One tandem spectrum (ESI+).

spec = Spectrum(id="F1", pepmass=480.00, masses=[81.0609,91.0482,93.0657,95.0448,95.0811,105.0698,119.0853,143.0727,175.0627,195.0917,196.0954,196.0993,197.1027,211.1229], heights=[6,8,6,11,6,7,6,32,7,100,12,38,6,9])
Small ions: 119.0853 C9H11+, 105.0698 C8H9+. Retention 14.7 min.

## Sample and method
Organism listed for the study: Water
Sample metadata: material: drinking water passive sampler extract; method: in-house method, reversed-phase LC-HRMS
Tags: Network
Repository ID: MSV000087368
